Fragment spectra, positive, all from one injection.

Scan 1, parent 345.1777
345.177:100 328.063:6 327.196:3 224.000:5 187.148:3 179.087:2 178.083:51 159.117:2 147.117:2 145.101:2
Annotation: Best ion formula, uncertain: C17H26N2NaO4+. This ion alone may not settle the call. (p = 0.80). tR 5.0 min.
Annotated peaks: m/z 345.177 C17H26N2NaO4+ (precursor); m/z 187.148 C14H19+; m/z 178.083 C8H13NNaO2+; m/z 145.101 C11H13+

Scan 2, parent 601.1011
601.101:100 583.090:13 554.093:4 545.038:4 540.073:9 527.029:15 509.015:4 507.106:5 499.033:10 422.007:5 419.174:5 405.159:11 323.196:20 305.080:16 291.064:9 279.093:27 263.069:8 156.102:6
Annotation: Neutral losses: H2O to 583.090, C4H8 to 545.038. Low-mass fragments fit 156.102 C8H14NO2+. No formula scored well. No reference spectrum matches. tR 5.0 min.

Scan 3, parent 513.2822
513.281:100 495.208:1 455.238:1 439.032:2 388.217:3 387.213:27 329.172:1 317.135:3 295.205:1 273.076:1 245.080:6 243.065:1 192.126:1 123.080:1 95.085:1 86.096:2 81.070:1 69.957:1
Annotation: C28H42NaO7+; most likely C28H42O7 as [M+Na]+. No structure assigned. (p = 0.73). tR 4.8 min.
Annotated peaks: m/z 513.281 C28H42NaO7+ (precursor); m/z 455.238 C25H36NaO6+ (loss of C3H6O); m/z 387.213 C21H32NaO5+; m/z 317.135 C16H22NaO5+; m/z 295.205 C21H27O+; m/z 273.076 C15H13O5+; m/z 245.080 C14H13O4+; m/z 95.085 C7H11+; m/z 81.070 C6H9+

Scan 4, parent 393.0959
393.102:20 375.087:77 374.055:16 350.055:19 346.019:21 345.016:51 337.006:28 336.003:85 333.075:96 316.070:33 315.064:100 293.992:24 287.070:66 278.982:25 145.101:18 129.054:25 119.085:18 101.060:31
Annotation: C22H17O7+; most likely C22H16O7 as [M+H]+. No structure assigned. tR 4.9 min.

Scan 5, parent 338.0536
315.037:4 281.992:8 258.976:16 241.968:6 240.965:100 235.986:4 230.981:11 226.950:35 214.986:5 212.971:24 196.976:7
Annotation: Likely inorganic or metal-containing ion. (p = 0.80). tR 5.0 min.

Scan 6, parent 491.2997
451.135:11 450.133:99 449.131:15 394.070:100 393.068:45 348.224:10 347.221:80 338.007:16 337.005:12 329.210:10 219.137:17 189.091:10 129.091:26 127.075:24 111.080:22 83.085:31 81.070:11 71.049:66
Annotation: Best ion formula, uncertain: C28H43O7+. A better scan would help confirm this. Much of the strong signal is not assigned to this ion. tR 4.8 min.

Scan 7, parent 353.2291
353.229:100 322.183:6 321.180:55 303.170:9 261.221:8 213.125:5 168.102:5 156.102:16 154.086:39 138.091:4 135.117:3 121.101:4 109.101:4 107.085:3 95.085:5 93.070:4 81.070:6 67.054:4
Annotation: C18H34NaO5+; most likely C18H34O5 as [M+Na]+. No structure assigned. Much of the strong signal is not assigned to this ion. tR 5.0 min.

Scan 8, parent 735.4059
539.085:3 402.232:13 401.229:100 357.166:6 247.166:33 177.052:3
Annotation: C41H60NaO10+; most likely C41H60O10 as [M+Na]+. No structure assigned. This ion alone may not settle the call. (p = 0.71). tR 4.8 min.
Annotated peaks: m/z 401.229 C22H34NaO5+; m/z 357.166 C19H26NaO5+; m/z 247.166 C14H24NaO2+

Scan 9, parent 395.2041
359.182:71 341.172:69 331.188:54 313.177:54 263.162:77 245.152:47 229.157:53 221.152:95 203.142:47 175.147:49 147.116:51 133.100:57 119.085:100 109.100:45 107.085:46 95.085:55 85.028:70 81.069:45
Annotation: C21H31O7+; most likely C21H30O7 as [M+H]+. No structure assigned. A better scan would help confirm this. (p = 0.79). tR 5.0 min.
Chance of each structure for C21H30O7 [M+H]+: Emerone C, Cc1oc(=O)c2c(c1C)OC1(C)C(C2)C(C)C(C)(O)OC1C(O)C(=O)C(C)C (28%); none of these (72%)
Annotated peaks: m/z 203.142 C14H19O+; m/z 175.147 C13H19+; m/z 147.116 C11H15+; m/z 133.100 C10H13+; m/z 119.085 C9H11+; m/z 109.100 C8H13+; m/z 107.085 C8H11+; m/z 95.085 C7H11+; m/z 85.028 C4H5O2+; m/z 81.069 C6H9+

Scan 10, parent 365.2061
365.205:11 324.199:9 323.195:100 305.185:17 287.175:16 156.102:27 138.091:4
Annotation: Best ion formula, uncertain: C19H29N2O5+. (p = 0.53). tR 4.8 min.
Annotated peaks: m/z 365.205 C19H29N2O5+ (precursor); m/z 323.195 C17H27N2O4+ (loss of C2H2O); m/z 305.185 C17H25N2O3+ (loss of C2H4O2); m/z 287.175 C17H23N2O2+ (loss of C2H6O3); m/z 156.102 C8H14NO2+

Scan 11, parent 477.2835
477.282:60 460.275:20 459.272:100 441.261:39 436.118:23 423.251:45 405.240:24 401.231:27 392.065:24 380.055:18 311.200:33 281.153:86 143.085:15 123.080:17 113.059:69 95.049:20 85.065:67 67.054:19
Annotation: C27H41O7+; most likely C27H40O7 as [M+H]+. No structure assigned. (p = 0.75). tR 4.8 min.
Annotated peaks: m/z 477.282 C27H41O7+ (precursor); m/z 459.272 C27H39O6+ (loss of H2O); m/z 423.251 C27H35O4+ (loss of 3 H2O); m/z 405.240 C27H33O3+ (loss of H8O4); m/z 401.231 C24H33O5+ (loss of C3H8O2); m/z 311.200 C21H27O2+; m/z 143.085 C11H11+; m/z 123.080 C8H11O+; m/z 113.059 C6H9O2+; m/z 95.049 C6H7O+; m/z 85.065 C5H9O+; m/z 67.054 C5H7+

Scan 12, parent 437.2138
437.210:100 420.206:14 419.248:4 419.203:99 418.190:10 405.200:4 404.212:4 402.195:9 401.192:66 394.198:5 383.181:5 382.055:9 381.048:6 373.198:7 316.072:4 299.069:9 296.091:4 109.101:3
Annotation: Neutral losses: H2O to 419.203, 2 H2O to 401.192. Ranked ion formulas (unconfirmed): C21H34NaO8+ (score 0.75, explains 53%). Top candidate: [M+Na]+ of C21H34O8. If C21H34NaO8+: main product ions: 419.203 C21H32NaO7+, 373.198 C20H30NaO5+. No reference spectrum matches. tR 4.9 min.

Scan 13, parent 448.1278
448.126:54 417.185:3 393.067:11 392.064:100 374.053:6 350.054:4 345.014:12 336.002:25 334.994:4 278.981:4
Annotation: Likely metal adduct ion. (p = 0.50). tR 5.0 min.

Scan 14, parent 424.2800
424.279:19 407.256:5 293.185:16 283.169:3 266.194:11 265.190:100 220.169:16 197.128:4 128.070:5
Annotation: C22H38N3O5+; most likely C22H37N3O5 as [M+H]+. No structure assigned. Class: Carboxylic acids and derivatives. (p = 0.75). tR 4.9 min.
Annotated peaks: m/z 424.279 C22H38N3O5+ (precursor); m/z 293.185 C16H25N2O3+; m/z 265.190 C15H25N2O2+; m/z 220.169 C14H22NO+; m/z 128.070 C6H10NO2+

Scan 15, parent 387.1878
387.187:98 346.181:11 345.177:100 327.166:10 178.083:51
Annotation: Neutral losses: C2H2O to 345.177, C2H4O2 to 327.166. No formula scored well. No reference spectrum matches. tR 4.8 min.

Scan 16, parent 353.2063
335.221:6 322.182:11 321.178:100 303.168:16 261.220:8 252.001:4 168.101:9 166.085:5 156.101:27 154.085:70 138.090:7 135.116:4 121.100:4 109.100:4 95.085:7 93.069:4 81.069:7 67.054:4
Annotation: Best ion formula, uncertain: C18H29N2O5+. tR 5.0 min.

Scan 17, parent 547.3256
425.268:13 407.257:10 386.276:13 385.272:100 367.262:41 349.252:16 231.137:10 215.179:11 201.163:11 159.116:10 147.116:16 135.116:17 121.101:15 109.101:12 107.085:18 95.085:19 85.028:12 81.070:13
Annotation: C31H47O8+; most likely C31H46O8 as [M+H]+. No structure assigned. (p = 0.85). tR 4.9 min.
Annotated peaks: m/z 425.268 C27H37O4+; m/z 385.272 C25H37O3+; m/z 367.262 C25H35O2+; m/z 349.252 C25H33O+; m/z 231.137 C15H19O2+; m/z 215.179 C16H23+; m/z 201.163 C15H21+; m/z 159.116 C12H15+; m/z 147.116 C11H15+; m/z 135.116 C10H15+; m/z 121.101 C9H13+; m/z 109.101 C8H13+; m/z 107.085 C8H11+; m/z 95.085 C7H11+; m/z 85.028 C4H5O2+; m/z 81.070 C6H9+

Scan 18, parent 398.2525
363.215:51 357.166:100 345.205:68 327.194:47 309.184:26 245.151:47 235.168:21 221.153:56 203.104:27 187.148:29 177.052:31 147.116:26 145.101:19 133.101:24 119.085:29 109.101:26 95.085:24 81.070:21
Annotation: C21H36NO6+; most likely C21H32O6 as [M+NH4]+. No structure assigned. (p = 0.91). tR 4.8 min.
Annotated peaks: m/z 363.215 C21H31O5+ (loss of H2O + NH3); m/z 345.205 C21H29O4+ (loss of 2 H2O + NH3); m/z 327.194 C21H27O3+ (loss of H9NO3); m/z 309.184 C21H25O2+ (loss of H11NO4); m/z 235.168 C15H23O2+; m/z 221.153 C14H21O2+; m/z 187.148 C14H19+; m/z 147.116 C11H15+; m/z 145.101 C11H13+; m/z 133.101 C10H13+; m/z 119.085 C9H11+; m/z 109.101 C8H13+; m/z 95.085 C7H11+; m/z 81.070 C6H9+

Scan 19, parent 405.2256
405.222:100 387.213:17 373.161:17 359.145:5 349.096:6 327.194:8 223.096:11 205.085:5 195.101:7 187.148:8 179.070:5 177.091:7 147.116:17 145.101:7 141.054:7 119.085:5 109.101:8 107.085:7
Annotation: Low-mass fragments fit 147.116 C11H15+, 145.101 C11H13+, 141.054 C7H9O3+, 119.085 C9H11+, 109.101 C8H13+, 107.085 C8H11+. No formula scored well. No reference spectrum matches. tR 4.9 min.

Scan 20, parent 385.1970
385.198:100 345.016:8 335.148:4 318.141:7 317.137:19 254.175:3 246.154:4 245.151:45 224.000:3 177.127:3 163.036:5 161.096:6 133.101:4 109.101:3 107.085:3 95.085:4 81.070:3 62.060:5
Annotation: C21H30NaO5+; most likely C21H30O5 as [M+Na]+. No structure assigned. (p = 0.83). tR 4.9 min.
Annotated peaks: m/z 385.198 C21H30NaO5+ (precursor); m/z 245.151 C14H22NaO2+; m/z 177.127 C12H17O+; m/z 163.036 C7H8NaO3+; m/z 161.096 C11H13O+; m/z 133.101 C10H13+; m/z 109.101 C8H13+; m/z 107.085 C8H11+; m/z 95.085 C7H11+; m/z 81.070 C6H9+

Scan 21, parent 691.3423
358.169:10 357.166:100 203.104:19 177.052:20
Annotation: Ranked ion formulas (unconfirmed): C38H52NaO10+ (score 0.28, explains 96%). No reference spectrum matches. tR 4.8 min.

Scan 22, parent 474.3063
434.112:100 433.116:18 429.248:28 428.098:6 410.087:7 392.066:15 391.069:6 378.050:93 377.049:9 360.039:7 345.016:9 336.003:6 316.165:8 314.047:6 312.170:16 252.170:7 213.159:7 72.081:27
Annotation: Neutral losses: C2H7N to 429.248. Low-mass fragments fit 72.081 C4H10N+. No formula scored well. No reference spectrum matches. tR 4.9 min.

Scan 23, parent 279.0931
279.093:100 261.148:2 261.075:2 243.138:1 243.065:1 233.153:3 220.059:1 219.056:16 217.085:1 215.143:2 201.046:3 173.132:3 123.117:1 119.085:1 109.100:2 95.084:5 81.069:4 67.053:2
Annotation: Best ion formula, uncertain: C18H16OP+. A better scan would help confirm this. tR 5.0 min.

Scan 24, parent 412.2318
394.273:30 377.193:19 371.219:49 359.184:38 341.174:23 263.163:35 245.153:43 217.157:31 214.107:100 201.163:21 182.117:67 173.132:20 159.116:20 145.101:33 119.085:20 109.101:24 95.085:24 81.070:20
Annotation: Best ion formula, uncertain: C21H34NO7+. (p = 0.81). tR 4.9 min.
Annotated peaks: m/z 359.184 C21H27O5+ (loss of 2 H2O + NH3); m/z 341.174 C21H25O4+ (loss of H9NO3); m/z 263.163 C16H23O3+; m/z 245.153 C16H21O2+; m/z 217.157 C15H21O+; m/z 214.107 C10H16NO4+; m/z 201.163 C15H21+; m/z 182.117 C10H16NO2+; m/z 173.132 C13H17+; m/z 159.116 C12H15+; m/z 145.101 C11H13+; m/z 119.085 C9H11+; m/z 109.101 C8H13+; m/z 95.085 C7H11+; m/z 81.070 C6H9+

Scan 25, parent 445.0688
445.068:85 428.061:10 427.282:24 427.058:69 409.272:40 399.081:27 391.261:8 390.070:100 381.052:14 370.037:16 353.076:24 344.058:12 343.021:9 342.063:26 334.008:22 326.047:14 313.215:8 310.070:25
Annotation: Best ion formula, uncertain: C20H17N2O8S+. A better scan would help confirm this. (p = 0.80). tR 4.9 min.
Annotated peaks: m/z 445.068 C20H17N2O8S+ (precursor); m/z 427.058 C20H15N2O7S+ (loss of H2O); m/z 399.081 C19H15N2O8+ (loss of CH2S); m/z 381.052 C19H13N2O5S+ (loss of CH2O2 + H2O); m/z 370.037 C18H12NO6S+ (loss of C2H5NO2); m/z 353.076 C18H13N2O6+ (loss of C2H4O2S); m/z 344.058 C17H14NO5S+; m/z 343.021 C12H11N2O8S+; m/z 326.047 C17H12NO4S+; m/z 310.070 C17H12NO5+

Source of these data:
Organism: Alternaria
Mass spectrometer: Q Exactive
Sample: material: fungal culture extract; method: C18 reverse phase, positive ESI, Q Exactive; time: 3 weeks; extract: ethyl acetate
Study: Chemical and Genetic Fungal Diversity
Tags: LCMS, ALTERNARIA
